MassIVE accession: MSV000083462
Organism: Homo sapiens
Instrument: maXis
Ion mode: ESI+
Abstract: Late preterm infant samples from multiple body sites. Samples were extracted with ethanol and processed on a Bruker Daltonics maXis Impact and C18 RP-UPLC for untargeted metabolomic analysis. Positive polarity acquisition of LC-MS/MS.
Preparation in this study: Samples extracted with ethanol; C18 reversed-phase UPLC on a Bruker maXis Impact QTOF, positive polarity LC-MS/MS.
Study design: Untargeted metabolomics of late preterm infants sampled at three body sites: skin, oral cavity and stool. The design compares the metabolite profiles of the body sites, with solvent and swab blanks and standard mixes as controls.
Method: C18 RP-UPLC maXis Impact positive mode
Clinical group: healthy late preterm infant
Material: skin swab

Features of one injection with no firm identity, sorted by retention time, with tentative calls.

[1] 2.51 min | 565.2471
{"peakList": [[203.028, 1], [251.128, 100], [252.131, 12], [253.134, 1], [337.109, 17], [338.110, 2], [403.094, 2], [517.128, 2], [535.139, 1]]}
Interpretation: Ion formula probably C30H38NaO9+. (p = 0.57)

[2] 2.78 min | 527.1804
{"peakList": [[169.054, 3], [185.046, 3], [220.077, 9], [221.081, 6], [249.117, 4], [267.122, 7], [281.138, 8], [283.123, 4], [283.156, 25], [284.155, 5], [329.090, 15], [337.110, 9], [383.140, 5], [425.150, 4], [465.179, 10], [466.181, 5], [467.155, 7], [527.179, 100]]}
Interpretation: Ion C22H32NaO13+, likely [M+Na]+ of C22H32O13; structure open. Class: Saccharolipids. This scan alone may not settle the call. (p = 0.86).
Peak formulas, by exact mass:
m/z 527.179 C22H32NaO13+ precursor
m/z 465.179 C21H30NaO10+
m/z 329.090 C14H17O9+
m/z 283.156 C15H23O5+
m/z 185.046 C8H9O5+
Structure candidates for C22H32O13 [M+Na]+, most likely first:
COc1cc(CC(O)CO)ccc1OC1OC(COC(=O)CC(C)(O)CC(=O)O)C(O)C(O)C1O (in silico), p=13%
other, p=87%

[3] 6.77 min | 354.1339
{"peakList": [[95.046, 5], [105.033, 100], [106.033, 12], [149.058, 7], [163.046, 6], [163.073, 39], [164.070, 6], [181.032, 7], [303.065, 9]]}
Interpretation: Ion formula probably C18H21NNaO5+. Another ion of the same compound would help confirm this. (p = 0.55).
Peak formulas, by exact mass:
m/z 163.073 C8H12NaO2+
m/z 149.058 C7H10NaO2+
m/z 95.046 C4H8NaO+

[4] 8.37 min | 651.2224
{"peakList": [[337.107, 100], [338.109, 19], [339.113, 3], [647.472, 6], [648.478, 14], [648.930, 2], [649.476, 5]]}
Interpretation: Ion formula probably C36H36NaO10+. (p = 0.86)

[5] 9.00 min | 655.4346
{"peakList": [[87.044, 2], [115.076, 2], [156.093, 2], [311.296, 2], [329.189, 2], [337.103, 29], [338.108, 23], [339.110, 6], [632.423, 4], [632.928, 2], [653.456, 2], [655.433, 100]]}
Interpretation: Small ions: 87.044 C4H7O2+. Candidate ion formulas, none certain: C36H64O8P+, score 0.15.

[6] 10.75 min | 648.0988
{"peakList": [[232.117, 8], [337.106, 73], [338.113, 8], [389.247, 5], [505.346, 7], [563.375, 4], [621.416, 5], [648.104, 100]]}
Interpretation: Candidate ion formulas, none certain: C31H22NO15+, score 0.15.

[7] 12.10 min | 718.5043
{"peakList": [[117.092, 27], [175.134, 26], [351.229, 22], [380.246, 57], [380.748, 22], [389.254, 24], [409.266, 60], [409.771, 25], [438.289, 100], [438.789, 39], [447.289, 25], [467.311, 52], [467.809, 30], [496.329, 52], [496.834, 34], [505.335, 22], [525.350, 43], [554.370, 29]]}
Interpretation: Candidate ion formulas, none certain: C38H73NO9P+, score 0.15.
